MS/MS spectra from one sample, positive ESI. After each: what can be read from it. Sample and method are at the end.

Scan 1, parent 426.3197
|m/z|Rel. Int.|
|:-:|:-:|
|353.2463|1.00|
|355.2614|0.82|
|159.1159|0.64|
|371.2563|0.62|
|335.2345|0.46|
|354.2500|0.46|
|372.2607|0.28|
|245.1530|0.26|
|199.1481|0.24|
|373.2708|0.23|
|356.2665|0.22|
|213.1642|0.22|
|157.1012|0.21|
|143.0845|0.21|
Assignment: Ion formula C24H44NO5+; adduct and structure open. RT 2.5 min.

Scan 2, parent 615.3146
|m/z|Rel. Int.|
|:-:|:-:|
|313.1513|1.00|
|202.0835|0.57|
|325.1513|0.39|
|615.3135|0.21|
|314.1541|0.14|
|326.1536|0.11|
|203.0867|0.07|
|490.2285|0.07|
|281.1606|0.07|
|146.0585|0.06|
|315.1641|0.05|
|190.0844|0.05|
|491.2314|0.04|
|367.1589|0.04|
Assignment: Likely Urobilinogen, CCC1=C(C)C(Cc2[nH]c(Cc3[nH]c(CC4NC(=O)C(C)=C4CC)c(C)c3CCC(=O)O)c(CCC(=O)O)c2C)NC1=O (C33H44N4O6, [M+Na]+). Class: Tetrapyrroles and derivatives. RT 2.8 min.
Peak formulas, by exact mass: 146.0585 C9H8NO+; 190.0844 C11H12NO2+; 202.0835 C10H13NNaO2+; 491.2314 C32H31N2O3+; 615.3135 precursor
Candidates for C33H44N4O6 [M+Na]+, with the chance of each: Urobilinogen, CCC1=C(C)C(Cc2[nH]c(Cc3[nH]c(CC4NC(=O)C(C)=C4CC)c(C)c3CCC(=O)O)c(CCC(=O)O)c2C)NC1=O, p=71%; CCC1=C(C)C(Cc2[nH]c(Cc3[nH]c(CC4NC(=O)C(CC)=C4C)c(C)c3CCC(=O)O)c(CCC(=O)O)c2C)NC1=O, p=8%; something else, p=21%

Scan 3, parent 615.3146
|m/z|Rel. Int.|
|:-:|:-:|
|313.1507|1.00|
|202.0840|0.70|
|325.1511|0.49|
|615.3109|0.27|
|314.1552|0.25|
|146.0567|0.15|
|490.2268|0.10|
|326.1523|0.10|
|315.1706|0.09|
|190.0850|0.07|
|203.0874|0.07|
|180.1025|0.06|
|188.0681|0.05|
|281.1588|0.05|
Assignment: Likely Urobilinogen, CCC1=C(C)C(Cc2[nH]c(Cc3[nH]c(CC4NC(=O)C(C)=C4CC)c(C)c3CCC(=O)O)c(CCC(=O)O)c2C)NC1=O (C33H44N4O6, [M+Na]+). Class: Tetrapyrroles and derivatives. RT 2.8 min.
Peak formulas, by exact mass: 146.0567 C7H9NNaO+; 188.0681 C9H11NNaO2+; 190.0850 C11H12NO2+; 490.2268 C26H33N3NaO5+; 615.3109 precursor
Candidates for C33H44N4O6 [M+Na]+, with the chance of each: Urobilinogen, CCC1=C(C)C(Cc2[nH]c(Cc3[nH]c(CC4NC(=O)C(C)=C4CC)c(C)c3CCC(=O)O)c(CCC(=O)O)c2C)NC1=O, p=71%; CCC1=C(C)C(Cc2[nH]c(Cc3[nH]c(CC4NC(=O)C(CC)=C4C)c(C)c3CCC(=O)O)c(CCC(=O)O)c2C)NC1=O, p=8%; something else, p=21%

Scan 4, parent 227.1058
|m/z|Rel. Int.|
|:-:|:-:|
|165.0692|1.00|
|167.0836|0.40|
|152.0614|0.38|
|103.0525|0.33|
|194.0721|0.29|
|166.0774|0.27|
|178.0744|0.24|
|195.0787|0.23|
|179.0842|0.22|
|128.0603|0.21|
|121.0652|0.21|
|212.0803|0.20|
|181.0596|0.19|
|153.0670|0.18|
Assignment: Ion formula C15H15O2+; adduct and structure open. A better scan would help confirm this. RT 2.8 min.

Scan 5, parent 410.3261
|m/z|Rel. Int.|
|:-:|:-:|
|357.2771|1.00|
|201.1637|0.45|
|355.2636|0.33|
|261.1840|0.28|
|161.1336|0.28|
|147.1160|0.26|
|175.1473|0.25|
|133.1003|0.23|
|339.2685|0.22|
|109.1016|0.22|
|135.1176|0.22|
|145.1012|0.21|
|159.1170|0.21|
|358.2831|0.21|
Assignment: Likely formula C24H40O4 ([M+NH4]+, ion C24H44NO4+). Class: Steroids and steroid derivatives. RT 2.9 min.
Peak formulas, by exact mass: 109.1016 C8H13+; 133.1003 C10H13+; 145.1012 C11H13+; 147.1160 C11H15+; 159.1170 C12H15+; 175.1473 C13H19+; 201.1637 C15H21+; 339.2685 C24H35O+ (loss of H9NO3); 357.2771 C24H37O2+ (loss of 2 H2O + NH3)
Candidates for C24H40O4 [M+NH4]+, with the chance of each: Hyodeoxycholic acid, CC(CCC(=O)O)C1CCC2C3CC(O)C4CC(O)CCC4(C)C3CCC12C, p=9%; CC(CCC(=O)O)C1CCC2C3CCC4CC(O)CCC4(C)C3C(O)CC12C, p=8%; Isodeoxycholic acid, CC(CCC(=O)O)C1CCC2C3C(O)CC4CCCCC4(C)C3CC(O)C12C, p=8%; 1beta,3alpha-Dihydroxy-5beta-cholan-24-oic Acid, CC(CCC(=O)O)C1CCC2C3CCC4CC(O)CC(O)C4(C)C3CCC12C, p=7%; Avideoxycholic acid, CC(CCC(=O)O)C1C(O)CC2C3CCC4CC(O)CCC4(C)C3CCC21C, p=7%; something else, p=61%

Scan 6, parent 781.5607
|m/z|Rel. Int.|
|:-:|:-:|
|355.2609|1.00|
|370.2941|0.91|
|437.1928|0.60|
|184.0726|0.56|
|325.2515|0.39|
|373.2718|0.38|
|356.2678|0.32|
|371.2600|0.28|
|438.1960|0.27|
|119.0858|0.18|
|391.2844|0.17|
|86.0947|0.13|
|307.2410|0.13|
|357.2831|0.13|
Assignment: Low-mass fragments fit 119.0858 C9H11+. RT 3.0 min.

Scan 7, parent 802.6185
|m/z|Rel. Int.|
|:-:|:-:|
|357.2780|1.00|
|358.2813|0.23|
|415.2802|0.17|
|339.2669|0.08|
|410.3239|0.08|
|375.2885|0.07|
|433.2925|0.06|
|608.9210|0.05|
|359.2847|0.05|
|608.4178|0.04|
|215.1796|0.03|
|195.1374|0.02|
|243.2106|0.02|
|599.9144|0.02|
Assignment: [2M+NH4]+ of C24H40O4; probably ChenoDeoxyCholic acid, CC(CCC(=O)O)C1CCC2C3C(O)CC4CC(O)CCC4(C)C3CCC12C or a near isomer. Class: Steroids and steroid derivatives. Another ion of the same compound would help confirm this. RT 3.2 min.
Peak formulas, by exact mass: 339.2669 C24H35O+; 357.2780 C24H37O2+; 375.2885 C24H39O3+; 410.3239 C24H44NO4+; 415.2802 C26H39O4+; 433.2925 C26H41O5+

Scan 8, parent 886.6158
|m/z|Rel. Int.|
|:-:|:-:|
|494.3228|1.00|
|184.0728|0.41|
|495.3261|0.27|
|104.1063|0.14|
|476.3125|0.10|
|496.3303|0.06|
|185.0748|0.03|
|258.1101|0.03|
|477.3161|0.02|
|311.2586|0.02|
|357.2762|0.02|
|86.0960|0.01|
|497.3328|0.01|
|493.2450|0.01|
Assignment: Ion formula probably C48H89NO11P+. A better scan would help confirm this. RT 3.3 min.
Peak formulas, by exact mass: 104.1063 C5H14NO+; 184.0728 C5H15NO4P+; 494.3228 C24H49NO7P+

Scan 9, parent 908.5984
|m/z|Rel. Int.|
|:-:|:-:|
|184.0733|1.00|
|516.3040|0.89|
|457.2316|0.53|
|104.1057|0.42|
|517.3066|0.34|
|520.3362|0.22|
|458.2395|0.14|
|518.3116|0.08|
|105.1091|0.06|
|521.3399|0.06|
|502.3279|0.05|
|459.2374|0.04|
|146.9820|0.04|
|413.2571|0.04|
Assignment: Ion formula probably C48H88NNaO11P+. Another ion of the same compound would help confirm this. RT 3.3 min.
Peak formulas, by exact mass: 104.1057 C5H14NO+; 146.9820 C2H5NaO4P+; 458.2395 C24H38NNaO4P+; 502.3279 C26H49NO6P+

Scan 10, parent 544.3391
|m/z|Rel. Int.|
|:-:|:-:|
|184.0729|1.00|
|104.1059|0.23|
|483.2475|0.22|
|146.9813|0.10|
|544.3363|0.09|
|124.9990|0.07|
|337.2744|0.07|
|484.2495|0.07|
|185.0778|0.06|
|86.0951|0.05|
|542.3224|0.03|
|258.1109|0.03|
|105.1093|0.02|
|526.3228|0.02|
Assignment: Likely the lipid LPC 20:4 (C28H50NO7P, [M+H]+). RT 3.4 min.
Peak formulas, by exact mass: 86.0951 C5H12N+; 104.1059 C5H14NO+; 124.9990 C2H6O4P+; 184.0729 C5H15NO4P+; 544.3363 precursor

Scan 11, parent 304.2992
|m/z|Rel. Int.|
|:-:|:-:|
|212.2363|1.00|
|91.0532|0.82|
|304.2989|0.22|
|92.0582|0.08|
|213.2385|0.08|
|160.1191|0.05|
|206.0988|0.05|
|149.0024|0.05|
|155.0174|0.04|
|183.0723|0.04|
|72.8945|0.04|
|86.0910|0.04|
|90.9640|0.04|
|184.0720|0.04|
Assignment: Tentatively Benzododecinium, CCCCCCCCCCCC[N+](C)(C)Cc1ccccc1 or a related isomer (C21H38N, [M]+). Class: Benzene and substituted derivatives. A better scan would help confirm this. RT 3.6 min.
Peak formulas, by exact mass: 91.0532 C7H7+; 212.2363 C14H30N+ (loss of C7H8); 304.2989 precursor
Candidates for C21H38N [M]+, with the chance of each: Benzododecinium, CCCCCCCCCCCC[N+](C)(C)Cc1ccccc1, p=54%; benzyl-decyl-diethylazanium, CCCCCCCCCC[N+](CC)(CC)Cc1ccccc1, p=4%; something else, p=42%

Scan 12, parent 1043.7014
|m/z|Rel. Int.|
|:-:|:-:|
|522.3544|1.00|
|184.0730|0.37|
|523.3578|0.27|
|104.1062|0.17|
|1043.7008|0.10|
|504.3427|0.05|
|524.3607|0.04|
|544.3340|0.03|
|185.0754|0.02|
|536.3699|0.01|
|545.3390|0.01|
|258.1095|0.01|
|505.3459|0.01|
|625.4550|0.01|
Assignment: Ion formula C52H105N2O14P2+; adduct and structure open. Some main peaks are unassigned, so the spectrum may be mixed. RT 3.8 min.

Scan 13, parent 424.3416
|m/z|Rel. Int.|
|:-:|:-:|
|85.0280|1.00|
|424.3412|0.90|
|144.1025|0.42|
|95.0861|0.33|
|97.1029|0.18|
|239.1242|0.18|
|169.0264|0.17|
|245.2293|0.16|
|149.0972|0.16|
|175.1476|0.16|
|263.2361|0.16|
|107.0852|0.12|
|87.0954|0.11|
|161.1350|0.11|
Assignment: Ion formula C25H46NO4+; adduct and structure open. RT 3.8 min.

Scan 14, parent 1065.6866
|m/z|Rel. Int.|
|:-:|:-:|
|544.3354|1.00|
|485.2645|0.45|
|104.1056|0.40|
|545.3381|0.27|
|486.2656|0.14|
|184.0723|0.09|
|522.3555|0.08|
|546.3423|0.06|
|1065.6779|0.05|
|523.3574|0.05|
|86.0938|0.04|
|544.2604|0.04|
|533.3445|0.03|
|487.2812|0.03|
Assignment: Ion formula C52H104N2NaO14P2+; adduct and structure open. Some main peaks are unassigned, so the spectrum may be mixed. RT 3.8 min.

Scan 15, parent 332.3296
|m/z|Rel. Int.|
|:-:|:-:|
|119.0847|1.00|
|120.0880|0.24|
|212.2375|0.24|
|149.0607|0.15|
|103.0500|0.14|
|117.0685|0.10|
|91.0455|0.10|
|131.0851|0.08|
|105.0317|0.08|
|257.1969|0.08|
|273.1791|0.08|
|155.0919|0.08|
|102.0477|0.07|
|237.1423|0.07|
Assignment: [M]+ of C23H42N; probably Benzyl-dimethyl-tetradecylammonium, CCCCCCCCCCCCCC[N+](C)(C)Cc1ccccc1 or a near isomer. Class: Benzene and substituted derivatives. A better scan would help confirm this. RT 4.1 min.
Peak formulas, by exact mass: 117.0685 C9H9+; 119.0847 C9H11+; 131.0851 C10H11+; 212.2375 C14H30N+
Candidates for C23H42N [M]+, with the chance of each: Benzyl-dimethyl-tetradecylammonium, CCCCCCCCCCCCCC[N+](C)(C)Cc1ccccc1, p=90%; something else, p=10%

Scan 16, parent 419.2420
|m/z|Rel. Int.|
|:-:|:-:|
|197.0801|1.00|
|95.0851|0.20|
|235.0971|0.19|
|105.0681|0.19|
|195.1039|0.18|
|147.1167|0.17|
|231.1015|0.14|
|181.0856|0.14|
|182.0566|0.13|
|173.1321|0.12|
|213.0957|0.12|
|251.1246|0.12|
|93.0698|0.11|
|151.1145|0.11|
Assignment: Ion formula probably C24H35O6+. RT 4.1 min.
Peak formulas, by exact mass: 93.0698 C7H9+; 95.0851 C7H11+; 147.1167 C11H15+; 173.1321 C13H17+; 181.0856 C10H13O3+; 182.0566 C9H10O4+•; 197.0801 C10H13O4+; 231.1015 C14H15O3+
Candidates for C24H34O6 [M+H]+, with the chance of each: CC(C)C1=CC23CCC4C(C)(C(=O)O)CCCC4(C)C2CC1C(C(=O)O)C3C(=O)O, p=9%; Hellebrigenol, CC12CCC3C(CCC4(O)CC(O)CCC34CO)C1(O)CCC2c1ccc(=O)oc1, p=3%; something else, p=88%

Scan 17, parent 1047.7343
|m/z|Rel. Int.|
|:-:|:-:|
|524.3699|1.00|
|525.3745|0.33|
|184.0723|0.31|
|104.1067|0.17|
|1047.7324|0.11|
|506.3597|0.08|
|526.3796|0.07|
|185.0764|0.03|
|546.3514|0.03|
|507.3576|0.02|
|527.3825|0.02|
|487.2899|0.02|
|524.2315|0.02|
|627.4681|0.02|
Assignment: Ion formula C52H109N2O14P2+; adduct and structure open. Some main peaks are unassigned, so the spectrum may be mixed. RT 4.4 min.

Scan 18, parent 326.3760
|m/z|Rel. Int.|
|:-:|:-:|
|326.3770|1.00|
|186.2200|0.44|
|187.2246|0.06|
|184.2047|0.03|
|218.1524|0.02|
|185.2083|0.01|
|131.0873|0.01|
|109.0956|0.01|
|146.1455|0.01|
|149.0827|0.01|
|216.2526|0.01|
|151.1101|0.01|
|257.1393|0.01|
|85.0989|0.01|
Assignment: [M]+ of C22H48N; probably Didecyl-dimethylammonium, CCCCCCCCCC[N+](C)(C)CCCCCCCCCC or a near isomer. Class: Organonitrogen compounds. A better scan would help confirm this. RT 4.6 min.
Peak formulas, by exact mass: 184.2047 C12H26N+; 186.2200 C12H28N+; 326.3770 precursor
Candidates for C22H48N [M]+, with the chance of each: Didecyl-dimethylammonium, CCCCCCCCCC[N+](C)(C)CCCCCCCCCC, p=84%; something else, p=16%

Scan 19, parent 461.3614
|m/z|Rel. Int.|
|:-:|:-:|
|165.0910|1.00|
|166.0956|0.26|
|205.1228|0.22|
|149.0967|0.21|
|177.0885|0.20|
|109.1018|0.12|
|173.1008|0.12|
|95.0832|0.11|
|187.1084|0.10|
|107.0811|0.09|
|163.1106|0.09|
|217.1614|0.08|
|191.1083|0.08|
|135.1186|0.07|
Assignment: Likely formula C29H48O4 ([M+H]+, ion C29H49O4+). RT 4.6 min.

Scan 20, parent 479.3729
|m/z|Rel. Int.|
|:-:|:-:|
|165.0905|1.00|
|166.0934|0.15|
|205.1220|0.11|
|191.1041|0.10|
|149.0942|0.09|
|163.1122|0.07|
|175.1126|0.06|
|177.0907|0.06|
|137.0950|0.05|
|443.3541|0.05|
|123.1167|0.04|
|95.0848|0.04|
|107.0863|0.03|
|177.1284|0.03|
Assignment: Likely formula C29H50O5 ([M+H]+, ion C29H51O5+). Class: Prenol lipids. A better scan would help confirm this. RT 4.6 min.
Peak formulas, by exact mass: 137.0950 C9H13O+; 165.0905 C10H13O2+; 177.0907 C11H13O2+; 205.1220 C13H17O2+
Candidates for C29H50O5 [M+H]+, with the chance of each: Cc1c(C)c2c(c(C)c1O)CCC(C)(CCCC(C)CCCC(C)(O)CCC(O)C(C)(C)O)O2, p=26%; Cc1c(C)c2c(c(C)c1O)CCC(C)(CCCC(CO)CCCC(CO)CCCC(C)CO)O2, p=8%; CCC(O)C(O)CCC(C)(O)CCCC(C)CCCC1(C)CCc2c(C)c(O)c(C)c(C)c2O1, p=7%; something else, p=59%

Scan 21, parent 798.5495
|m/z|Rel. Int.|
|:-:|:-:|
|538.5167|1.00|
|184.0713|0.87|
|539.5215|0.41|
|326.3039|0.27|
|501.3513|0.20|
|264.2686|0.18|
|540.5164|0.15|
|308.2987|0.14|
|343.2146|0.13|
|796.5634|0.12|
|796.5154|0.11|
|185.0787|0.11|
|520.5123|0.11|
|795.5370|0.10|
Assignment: Tentatively the lipid PI-Cer 34:0;O3 (C40H80NO12P, [M+H]+). RT 4.7 min.
Peak formulas, by exact mass: 184.0713 C9H12O4+•; 264.2686 C18H34N+; 326.3039 C20H40NO2+; 343.2146 C21H29NO3+•; 501.3513 C24H54O8P+; 538.5167 C34H68NO3+

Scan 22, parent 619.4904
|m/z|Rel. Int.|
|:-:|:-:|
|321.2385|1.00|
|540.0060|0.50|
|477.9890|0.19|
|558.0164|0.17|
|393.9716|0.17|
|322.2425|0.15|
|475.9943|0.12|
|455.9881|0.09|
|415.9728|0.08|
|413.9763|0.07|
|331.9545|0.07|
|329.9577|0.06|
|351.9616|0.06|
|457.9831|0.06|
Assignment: Ion formula C36H68NaO6+; adduct and structure open. Some main peaks are unassigned, so the spectrum may be mixed. RT 4.7 min.

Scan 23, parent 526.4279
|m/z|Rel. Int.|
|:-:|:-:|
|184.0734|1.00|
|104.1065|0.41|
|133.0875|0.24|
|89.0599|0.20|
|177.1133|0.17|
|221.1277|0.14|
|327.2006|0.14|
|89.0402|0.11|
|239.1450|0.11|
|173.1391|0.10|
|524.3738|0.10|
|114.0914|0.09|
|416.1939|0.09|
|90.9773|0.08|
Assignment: Low-mass fragments fit 114.0914 C6H12NO+, 104.1065 C5H14NO+, 89.0599 C4H9O2+. Commonly read as 104.1065 (choline), 89.0599 (polyethylene glycol unit), though other structures fit. RT 4.8 min.

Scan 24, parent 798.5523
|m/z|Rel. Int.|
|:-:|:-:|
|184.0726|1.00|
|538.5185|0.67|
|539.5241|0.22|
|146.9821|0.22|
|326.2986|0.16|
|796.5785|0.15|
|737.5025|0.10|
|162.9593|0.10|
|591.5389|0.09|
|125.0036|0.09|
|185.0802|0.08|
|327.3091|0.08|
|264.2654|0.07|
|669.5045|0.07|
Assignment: Tentatively the lipid PI-Cer 34:0;O3 (C40H80NO12P, [M+H]+). RT 5.1 min.
Peak formulas, by exact mass: 184.0726 C5H15NO4P+; 185.0802 C9H13O4+; 538.5185 C34H68NO3+; 669.5045 C35H74O9P+

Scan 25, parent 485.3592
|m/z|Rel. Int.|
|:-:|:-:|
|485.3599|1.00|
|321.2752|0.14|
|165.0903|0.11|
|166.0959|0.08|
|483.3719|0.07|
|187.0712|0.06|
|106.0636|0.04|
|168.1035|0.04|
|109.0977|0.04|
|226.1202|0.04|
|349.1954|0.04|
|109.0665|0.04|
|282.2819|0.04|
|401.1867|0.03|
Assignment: Ion formula probably C29H50NaO4+. Another ion of the same compound would help confirm this. RT 5.5 min.

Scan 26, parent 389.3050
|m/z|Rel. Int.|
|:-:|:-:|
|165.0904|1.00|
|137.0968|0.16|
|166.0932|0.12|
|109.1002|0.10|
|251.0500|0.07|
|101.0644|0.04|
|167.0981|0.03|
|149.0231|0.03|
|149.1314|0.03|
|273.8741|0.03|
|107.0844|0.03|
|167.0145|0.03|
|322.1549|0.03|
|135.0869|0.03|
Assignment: Likely formula C25H40O3 ([M+H]+, ion C25H41O3+). A better scan would help confirm this. RT 5.6 min.
Peak formulas, by exact mass: 109.1002 C8H13+; 165.0904 C10H13O2+
Candidates for C25H40O3 [M+H]+, with the chance of each: CC(=O)C(C)CCCC(C)CCCC1(C)CCc2c(C)c(O)c(C)c(C)c2O1, p=32%; CCCCCCCCCCC1(C)CCc2c(C)c(OC(C)=O)c(C)c(C)c2O1, p=3%; something else, p=65%

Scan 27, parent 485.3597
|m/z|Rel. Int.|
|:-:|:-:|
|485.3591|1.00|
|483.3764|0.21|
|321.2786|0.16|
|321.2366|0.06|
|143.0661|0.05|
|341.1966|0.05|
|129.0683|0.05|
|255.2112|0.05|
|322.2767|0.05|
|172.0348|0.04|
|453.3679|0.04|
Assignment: Ion formula probably C29H50NaO4+. Another ion of the same compound would help confirm this. RT 5.7 min.

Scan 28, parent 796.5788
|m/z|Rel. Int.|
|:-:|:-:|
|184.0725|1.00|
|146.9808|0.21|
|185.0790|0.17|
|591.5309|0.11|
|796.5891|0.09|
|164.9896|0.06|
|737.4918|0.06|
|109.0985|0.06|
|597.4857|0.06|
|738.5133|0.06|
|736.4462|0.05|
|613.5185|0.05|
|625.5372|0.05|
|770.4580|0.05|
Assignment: Ion formula probably C45H83NO8P+. RT 6.0 min.
Peak formulas, by exact mass: 184.0725 C5H15NO4P+; 185.0790 C9H13O4+; 591.5309 C38H71O4+; 796.5891 precursor

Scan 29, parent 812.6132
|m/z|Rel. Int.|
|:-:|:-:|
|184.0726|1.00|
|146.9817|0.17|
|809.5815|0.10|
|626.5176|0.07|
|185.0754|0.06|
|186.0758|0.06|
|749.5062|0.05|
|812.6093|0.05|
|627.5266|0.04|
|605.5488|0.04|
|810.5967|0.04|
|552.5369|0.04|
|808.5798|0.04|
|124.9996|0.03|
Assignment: Lipid PC 38:3 (C46H86NO8P, [M+H]+); chains and positions are not fixed. A better scan would help confirm this. RT 6.2 min.
Peak formulas, by exact mass: 184.0726 C5H15NO4P+; 605.5488 C39H73O4+; 812.6093 precursor

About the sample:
Organism or sample type: Mus musculus
Mass spectrometer: impact
Material: feces
Genotype: ApoE knockout
Study: ApoE-Knockout Mice Hypoxia Antibiotics
